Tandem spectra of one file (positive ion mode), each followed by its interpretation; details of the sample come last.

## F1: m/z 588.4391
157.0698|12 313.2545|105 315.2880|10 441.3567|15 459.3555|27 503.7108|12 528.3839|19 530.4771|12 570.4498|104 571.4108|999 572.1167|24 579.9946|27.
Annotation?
Losses from the precursor: NH3 to 571.4108. Candidate ion formulas, none certain: C32H63NO6P+ (66% of fragment height). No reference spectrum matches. Observed at 33.9 min.

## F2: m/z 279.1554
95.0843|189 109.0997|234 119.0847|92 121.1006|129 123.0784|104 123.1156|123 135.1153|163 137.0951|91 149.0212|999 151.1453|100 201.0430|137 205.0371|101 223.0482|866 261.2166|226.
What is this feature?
Fragments with one fitting formula: 121.1006 C9H13+. No confident formula. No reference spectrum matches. Observed at 39.3 min.

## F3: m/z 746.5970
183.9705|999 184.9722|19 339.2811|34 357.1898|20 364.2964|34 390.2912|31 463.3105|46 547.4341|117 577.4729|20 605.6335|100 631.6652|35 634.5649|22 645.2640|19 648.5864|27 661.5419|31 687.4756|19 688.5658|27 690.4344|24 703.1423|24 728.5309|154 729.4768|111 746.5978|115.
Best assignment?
Candidate ion formulas, none certain: C42H86NO5P2+ (63% of fragment height). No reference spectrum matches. Observed at 40.3 min.

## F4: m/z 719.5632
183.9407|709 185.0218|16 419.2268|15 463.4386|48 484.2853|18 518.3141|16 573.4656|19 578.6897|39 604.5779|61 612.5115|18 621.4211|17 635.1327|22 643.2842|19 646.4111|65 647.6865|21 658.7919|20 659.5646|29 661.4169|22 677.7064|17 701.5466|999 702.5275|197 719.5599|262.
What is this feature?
Ion formula probably C47H75O5+. Estimated probability 0.55. Observed at 41.8 min.
Annotated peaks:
  719.5599 C47H75O5+ (precursor)
  701.5466 C47H73O4+ (H2O lost)

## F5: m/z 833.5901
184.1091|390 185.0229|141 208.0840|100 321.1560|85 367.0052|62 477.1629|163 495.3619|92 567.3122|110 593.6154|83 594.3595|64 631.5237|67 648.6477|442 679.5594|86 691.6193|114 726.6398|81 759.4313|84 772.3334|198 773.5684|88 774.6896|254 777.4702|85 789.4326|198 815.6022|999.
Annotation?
Ion formula probably C48H83NO8P+. The selected precursor is its M+1 isotope peak. Observed at 49.1 min.

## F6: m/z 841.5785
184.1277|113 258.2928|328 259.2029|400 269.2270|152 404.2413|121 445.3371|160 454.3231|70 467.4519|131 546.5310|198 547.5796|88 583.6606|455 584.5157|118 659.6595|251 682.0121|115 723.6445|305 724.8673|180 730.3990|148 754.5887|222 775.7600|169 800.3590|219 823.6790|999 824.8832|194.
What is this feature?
Ion formula probably C46H83NO10P+. The selected precursor is its M+1 isotope peak. Observed at 49.8 min.

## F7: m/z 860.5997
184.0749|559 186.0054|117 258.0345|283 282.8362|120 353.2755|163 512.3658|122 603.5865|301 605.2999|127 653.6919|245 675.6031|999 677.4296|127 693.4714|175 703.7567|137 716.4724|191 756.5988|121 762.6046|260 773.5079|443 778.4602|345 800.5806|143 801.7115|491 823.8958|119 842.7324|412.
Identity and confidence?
Ion formula probably C46H87NO11P+. Observed at 51.6 min.

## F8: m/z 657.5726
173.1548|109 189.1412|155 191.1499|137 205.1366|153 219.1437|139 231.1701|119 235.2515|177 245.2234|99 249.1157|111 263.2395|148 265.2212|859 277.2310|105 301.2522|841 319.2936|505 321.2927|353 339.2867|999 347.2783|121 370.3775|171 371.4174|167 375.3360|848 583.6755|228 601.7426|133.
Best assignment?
No confident formula. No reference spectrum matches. Observed at 54.1 min.

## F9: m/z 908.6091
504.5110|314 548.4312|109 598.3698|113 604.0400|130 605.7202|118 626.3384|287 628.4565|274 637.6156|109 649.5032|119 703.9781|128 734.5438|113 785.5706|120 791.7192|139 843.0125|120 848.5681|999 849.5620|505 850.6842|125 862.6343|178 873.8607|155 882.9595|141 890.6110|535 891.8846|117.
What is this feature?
Ion formula probably C50H86NO13+. Estimated probability 0.55. Observed at 54.8 min.
Annotated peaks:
  849.5620 C47H79NO12+•
  848.5681 C48H80O12+•
  734.5438 C39H76NO11+
  649.5032 C39H69O7+
  628.4565 C38H62NO6+
  598.3698 C32H54O10+•
  548.4312 C33H58NO5+
  504.5110 C34H66NO+

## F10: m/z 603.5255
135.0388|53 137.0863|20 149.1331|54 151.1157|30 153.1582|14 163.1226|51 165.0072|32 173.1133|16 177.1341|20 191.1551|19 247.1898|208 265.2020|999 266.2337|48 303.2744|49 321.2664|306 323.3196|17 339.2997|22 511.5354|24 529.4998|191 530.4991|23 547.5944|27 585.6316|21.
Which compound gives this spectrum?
Fragments with one fitting formula: 163.1226 C10H15N2+, 149.1331 C11H17+. No confident formula. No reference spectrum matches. Observed at 56.7 min.

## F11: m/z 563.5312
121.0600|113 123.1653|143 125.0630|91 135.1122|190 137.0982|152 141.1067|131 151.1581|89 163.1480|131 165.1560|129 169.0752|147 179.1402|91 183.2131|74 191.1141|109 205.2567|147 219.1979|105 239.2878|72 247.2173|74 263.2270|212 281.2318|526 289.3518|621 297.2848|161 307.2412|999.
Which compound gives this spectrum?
Fragments with one fitting formula: 163.1480 C12H19+, 135.1122 C5H15N2O2+. No confident formula. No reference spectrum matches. Observed at 59.3 min.

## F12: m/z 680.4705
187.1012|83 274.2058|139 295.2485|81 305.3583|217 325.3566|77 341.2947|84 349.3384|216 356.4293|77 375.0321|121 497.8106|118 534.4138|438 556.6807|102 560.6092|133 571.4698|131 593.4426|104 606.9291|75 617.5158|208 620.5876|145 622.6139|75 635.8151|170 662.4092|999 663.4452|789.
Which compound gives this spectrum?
Losses from the precursor: NH3 to 663.4452, C6H10O4 to 534.4138. No confident formula. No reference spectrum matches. Observed at 60.4 min.

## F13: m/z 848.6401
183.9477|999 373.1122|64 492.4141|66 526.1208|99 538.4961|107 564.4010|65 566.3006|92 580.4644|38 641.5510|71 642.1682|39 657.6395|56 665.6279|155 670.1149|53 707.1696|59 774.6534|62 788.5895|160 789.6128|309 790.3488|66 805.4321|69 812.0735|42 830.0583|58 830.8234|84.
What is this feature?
Ion formula probably C48H91KNO8+. This ion alone may not settle the call. Observed at 61.6 min.

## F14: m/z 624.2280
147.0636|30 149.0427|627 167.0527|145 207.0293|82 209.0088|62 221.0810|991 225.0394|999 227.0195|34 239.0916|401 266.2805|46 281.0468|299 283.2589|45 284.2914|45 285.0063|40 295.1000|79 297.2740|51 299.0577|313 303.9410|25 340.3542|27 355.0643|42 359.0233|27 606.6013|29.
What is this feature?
Reads as siloxane background ion. Estimated probability 0.95. Observed at 62.1 min.

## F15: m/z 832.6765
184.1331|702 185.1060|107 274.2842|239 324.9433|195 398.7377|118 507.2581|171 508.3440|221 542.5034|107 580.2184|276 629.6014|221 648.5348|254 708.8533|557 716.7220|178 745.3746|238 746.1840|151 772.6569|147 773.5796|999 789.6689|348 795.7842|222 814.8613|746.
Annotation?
Losses from the precursor: HNCO to 789.6689, C2H4O2 to 772.6569. No confident formula. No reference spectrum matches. Observed at 63.3 min.

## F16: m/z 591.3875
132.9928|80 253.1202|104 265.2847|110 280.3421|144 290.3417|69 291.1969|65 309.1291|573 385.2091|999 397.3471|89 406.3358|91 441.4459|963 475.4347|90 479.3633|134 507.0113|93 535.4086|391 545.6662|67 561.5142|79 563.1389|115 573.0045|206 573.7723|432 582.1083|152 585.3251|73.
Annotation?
Ion formula probably C32H56NaO8+. Observed at 63.4 min.

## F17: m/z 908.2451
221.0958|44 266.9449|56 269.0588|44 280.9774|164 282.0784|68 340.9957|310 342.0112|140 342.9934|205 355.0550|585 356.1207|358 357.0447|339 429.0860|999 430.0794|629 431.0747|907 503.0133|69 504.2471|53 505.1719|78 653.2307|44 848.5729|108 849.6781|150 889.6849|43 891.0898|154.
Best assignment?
Reads as siloxane background ion. This scan alone may not settle the call. Estimated probability 0.93. Observed at 66.4 min.

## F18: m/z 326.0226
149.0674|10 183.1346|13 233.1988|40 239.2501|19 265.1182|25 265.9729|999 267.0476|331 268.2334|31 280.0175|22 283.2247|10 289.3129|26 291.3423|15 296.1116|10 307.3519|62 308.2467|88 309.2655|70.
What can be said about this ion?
Reads as inorganic or metal-containing ion. This scan alone may not settle the call. Estimated probability 0.78. Observed at 68.7 min.

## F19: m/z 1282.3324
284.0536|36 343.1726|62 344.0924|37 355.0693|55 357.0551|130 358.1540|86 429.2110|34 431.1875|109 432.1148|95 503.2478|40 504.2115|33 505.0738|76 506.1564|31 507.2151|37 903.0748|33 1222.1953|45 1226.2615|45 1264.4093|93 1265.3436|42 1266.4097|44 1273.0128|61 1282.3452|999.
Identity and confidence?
Ion formula probably C63H58Cl2N9O17+. Estimated probability 0.80. Observed at 70.0 min.

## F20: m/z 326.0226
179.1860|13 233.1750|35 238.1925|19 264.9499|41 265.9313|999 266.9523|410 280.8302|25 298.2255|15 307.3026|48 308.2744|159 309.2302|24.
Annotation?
Reads as inorganic or metal-containing ion. This scan alone may not settle the call. Estimated probability 0.78. Observed at 70.3 min.

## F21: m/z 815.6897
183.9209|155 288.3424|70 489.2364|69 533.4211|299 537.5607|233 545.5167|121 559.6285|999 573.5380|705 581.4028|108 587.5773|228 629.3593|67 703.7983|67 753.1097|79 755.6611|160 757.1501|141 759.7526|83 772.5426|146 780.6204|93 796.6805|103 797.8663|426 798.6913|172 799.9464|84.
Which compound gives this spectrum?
Ion formula probably C50H96KO5+. This ion alone may not settle the call. Observed at 70.9 min.

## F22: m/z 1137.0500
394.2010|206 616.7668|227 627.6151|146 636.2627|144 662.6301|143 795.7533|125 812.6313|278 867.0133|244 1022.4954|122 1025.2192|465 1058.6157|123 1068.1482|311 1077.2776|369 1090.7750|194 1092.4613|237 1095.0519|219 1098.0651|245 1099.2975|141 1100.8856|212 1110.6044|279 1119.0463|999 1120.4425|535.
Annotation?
Ion formula probably C74H138NO6+. Observed at 74.5 min.

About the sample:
Organism: Homo sapiens
Instrument: LTQ Orbitrap Velos
Preparation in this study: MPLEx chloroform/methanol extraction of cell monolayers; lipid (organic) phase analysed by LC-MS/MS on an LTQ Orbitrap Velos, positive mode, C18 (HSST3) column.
This injection: material: cultured lung cells, lipid extract; time: 0 h; extract: MPLEx chloroform/methanol, organic phase (lipids); strain: Calu-3; method: lipidomics LC-MS/MS, positive mode, C18 column, LTQ Orbitrap Velos; treatment: mock infection
Dataset: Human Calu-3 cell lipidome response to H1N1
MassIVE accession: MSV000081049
